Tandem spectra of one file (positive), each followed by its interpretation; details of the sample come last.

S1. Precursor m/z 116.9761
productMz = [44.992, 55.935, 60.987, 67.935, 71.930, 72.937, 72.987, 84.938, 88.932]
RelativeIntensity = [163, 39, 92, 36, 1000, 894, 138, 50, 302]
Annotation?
Likely inorganic or metal-containing ion.

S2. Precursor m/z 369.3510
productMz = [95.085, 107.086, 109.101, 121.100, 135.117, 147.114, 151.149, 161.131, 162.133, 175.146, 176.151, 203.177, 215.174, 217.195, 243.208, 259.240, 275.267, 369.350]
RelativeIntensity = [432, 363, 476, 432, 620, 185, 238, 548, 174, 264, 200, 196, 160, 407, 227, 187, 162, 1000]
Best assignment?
Composition C27H45+; not identified further.

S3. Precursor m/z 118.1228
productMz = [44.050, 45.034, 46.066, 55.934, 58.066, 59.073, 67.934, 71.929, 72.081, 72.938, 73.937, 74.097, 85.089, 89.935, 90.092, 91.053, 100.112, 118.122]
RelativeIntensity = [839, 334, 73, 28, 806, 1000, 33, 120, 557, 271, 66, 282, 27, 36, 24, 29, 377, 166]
ion = ["C2H6N+ loss of C4H10O", "C2H5O+ loss of C4H11N", "C2H8N+ loss of C4H8O", "", "C3H8N+ loss of C3H8O", "", "", "", "C4H10N+ loss of C2H6O", "", "", "C4H12N+ loss of C2H4O", "", "", "", "", "C6H14N+ loss of H2O", "C6H16NO+ (precursor)"]
What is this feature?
[M+H]+ of C6H15NO, probably N,N-Diethylethanolamine, CCN(CC)CCO. Class: Organonitrogen compounds.
Structure candidates for C6H15NO [M+H]+, most likely first: N,N-Diethylethanolamine, CCN(CC)CCO (0.79); something else (0.21)

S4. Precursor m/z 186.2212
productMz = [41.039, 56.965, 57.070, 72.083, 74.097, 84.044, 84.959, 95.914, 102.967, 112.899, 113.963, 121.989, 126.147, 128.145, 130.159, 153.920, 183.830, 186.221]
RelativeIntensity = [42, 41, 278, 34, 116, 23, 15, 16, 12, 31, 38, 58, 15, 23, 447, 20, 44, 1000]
ion = ["C3H5+", "", "C4H9+", "", "C4H12N+", "", "", "", "", "", "", "", "", "", "C8H20N+ loss of C4H8", "", "", "C12H28N+ (precursor)"]
What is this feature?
Tentative composition C12H28N+. This spectrum alone may not be enough to confirm it.

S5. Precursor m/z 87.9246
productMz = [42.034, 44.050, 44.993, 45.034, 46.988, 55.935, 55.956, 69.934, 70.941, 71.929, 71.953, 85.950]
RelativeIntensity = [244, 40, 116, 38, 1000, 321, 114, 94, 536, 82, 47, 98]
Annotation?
Likely inorganic or metal-containing ion.

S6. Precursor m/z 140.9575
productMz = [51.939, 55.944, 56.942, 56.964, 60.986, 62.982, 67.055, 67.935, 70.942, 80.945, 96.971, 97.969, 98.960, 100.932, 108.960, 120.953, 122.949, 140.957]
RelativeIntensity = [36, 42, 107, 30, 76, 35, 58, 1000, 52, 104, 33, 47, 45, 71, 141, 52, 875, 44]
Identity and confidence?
Likely inorganic or metal-containing ion.

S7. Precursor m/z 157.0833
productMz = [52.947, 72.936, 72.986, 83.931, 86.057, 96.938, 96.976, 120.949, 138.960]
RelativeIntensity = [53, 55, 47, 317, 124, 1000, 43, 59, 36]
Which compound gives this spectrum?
Likely inorganic or metal-containing ion.

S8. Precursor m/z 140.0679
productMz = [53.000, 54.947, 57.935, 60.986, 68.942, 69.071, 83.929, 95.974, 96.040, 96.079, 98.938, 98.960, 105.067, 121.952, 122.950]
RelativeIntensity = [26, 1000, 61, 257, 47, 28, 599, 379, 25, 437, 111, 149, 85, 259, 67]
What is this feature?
Tentative composition C5H11NNaO2+. This spectrum alone may not be enough to confirm it. Some main peaks are unassigned, so the spectrum may be mixed.

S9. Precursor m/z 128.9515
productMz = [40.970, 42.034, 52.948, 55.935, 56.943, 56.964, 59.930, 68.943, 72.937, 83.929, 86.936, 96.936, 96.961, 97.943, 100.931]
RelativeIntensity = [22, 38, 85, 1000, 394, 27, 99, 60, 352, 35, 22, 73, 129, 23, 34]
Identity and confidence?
Likely inorganic or metal-containing ion.

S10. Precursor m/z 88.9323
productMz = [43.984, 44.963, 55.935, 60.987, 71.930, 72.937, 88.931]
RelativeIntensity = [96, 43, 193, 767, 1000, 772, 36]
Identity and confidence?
Likely inorganic or metal-containing ion.

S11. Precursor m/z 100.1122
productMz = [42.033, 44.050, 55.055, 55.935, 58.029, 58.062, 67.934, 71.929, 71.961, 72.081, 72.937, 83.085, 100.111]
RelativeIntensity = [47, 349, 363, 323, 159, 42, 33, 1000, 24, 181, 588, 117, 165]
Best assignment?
Ion C6H14N+, likely [M+H]+ of C6H13N; structure open. Some main peaks are unassigned, so the spectrum may be mixed.

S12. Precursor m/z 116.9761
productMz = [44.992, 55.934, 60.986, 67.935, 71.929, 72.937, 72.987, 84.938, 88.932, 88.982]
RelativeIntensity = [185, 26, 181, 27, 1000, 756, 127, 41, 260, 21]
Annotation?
Likely inorganic or metal-containing ion.

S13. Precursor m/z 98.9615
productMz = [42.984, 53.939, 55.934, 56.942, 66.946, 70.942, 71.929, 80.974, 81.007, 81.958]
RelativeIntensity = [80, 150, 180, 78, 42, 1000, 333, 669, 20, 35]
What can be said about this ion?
Likely inorganic or metal-containing ion.

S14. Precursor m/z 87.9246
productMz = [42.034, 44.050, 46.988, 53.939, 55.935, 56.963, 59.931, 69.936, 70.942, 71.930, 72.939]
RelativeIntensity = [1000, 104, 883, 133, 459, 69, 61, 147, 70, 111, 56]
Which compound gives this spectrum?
Likely inorganic or metal-containing ion.

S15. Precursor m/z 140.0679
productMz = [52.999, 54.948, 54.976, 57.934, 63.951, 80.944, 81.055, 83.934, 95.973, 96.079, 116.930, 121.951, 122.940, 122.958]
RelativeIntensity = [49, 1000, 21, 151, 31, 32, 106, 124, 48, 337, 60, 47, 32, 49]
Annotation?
Tentative composition C5H11NNaO2+. This spectrum alone may not be enough to confirm it. Some main peaks are unassigned, so the spectrum may be mixed.

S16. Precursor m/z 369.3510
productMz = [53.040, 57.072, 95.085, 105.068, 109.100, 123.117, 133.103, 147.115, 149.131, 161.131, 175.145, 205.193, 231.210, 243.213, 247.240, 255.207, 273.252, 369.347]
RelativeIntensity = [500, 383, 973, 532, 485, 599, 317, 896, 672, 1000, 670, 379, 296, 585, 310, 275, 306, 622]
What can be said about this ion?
Tentative formulas, best first: C27H45+, score 0.57. Assuming C27H45+: assigned ions: 247.240 C18H31+, 231.210 C17H27+, 205.193 C15H25+, 161.131 C12H17+, 147.115 C11H15+, 123.117 C9H15+, 109.100 C8H13+, 95.085 C7H11+. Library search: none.

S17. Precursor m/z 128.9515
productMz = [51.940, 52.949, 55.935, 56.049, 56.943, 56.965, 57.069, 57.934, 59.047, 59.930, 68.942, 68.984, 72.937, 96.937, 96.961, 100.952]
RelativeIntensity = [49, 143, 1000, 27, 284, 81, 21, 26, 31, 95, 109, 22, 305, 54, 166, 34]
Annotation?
Likely inorganic or metal-containing ion.

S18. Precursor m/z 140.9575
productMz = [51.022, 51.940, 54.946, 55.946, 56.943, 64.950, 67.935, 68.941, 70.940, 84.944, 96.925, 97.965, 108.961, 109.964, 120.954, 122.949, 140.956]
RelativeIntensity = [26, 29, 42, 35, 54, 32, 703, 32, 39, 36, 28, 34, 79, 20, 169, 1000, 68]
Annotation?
Likely inorganic or metal-containing ion.

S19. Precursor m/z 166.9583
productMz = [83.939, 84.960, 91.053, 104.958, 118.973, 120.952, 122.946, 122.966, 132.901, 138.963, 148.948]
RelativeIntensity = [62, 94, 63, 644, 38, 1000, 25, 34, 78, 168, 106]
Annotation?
Likely inorganic or metal-containing ion.

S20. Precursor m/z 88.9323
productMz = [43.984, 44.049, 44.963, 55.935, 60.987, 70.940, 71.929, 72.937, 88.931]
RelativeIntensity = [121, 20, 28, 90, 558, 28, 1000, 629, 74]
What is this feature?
Likely inorganic or metal-containing ion.

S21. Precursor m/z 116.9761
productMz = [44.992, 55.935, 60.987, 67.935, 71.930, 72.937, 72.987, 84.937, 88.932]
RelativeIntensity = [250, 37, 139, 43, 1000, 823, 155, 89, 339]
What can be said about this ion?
Likely inorganic or metal-containing ion.

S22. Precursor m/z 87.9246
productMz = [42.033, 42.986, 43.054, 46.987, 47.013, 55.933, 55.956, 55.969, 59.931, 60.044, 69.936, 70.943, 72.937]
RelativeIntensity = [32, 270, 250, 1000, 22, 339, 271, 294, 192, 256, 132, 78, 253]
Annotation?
Likely inorganic or metal-containing ion.

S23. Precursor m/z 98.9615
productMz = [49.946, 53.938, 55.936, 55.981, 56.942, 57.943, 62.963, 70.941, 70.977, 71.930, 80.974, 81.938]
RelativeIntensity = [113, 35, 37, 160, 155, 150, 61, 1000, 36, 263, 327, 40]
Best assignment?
Likely inorganic or metal-containing ion.

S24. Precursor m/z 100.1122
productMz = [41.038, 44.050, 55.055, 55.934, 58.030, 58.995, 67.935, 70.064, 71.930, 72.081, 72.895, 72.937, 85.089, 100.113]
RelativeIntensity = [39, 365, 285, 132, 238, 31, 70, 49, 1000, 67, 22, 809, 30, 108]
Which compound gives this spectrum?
Ion C6H14N+, likely [M+H]+ of C6H13N; structure open. Some main peaks are unassigned, so the spectrum may be mixed.

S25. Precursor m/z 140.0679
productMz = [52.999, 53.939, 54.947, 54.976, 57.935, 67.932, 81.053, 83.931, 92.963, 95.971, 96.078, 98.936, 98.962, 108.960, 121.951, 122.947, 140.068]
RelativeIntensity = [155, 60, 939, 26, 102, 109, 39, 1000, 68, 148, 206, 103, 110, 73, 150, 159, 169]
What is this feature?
Tentative composition C5H11NNaO2+. This spectrum alone may not be enough to confirm it. Some main peaks are unassigned, so the spectrum may be mixed.

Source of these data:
Organism or sample type: Homo sapiens
Mass spectrometer: 6545 Q-TOF LC/MS
Study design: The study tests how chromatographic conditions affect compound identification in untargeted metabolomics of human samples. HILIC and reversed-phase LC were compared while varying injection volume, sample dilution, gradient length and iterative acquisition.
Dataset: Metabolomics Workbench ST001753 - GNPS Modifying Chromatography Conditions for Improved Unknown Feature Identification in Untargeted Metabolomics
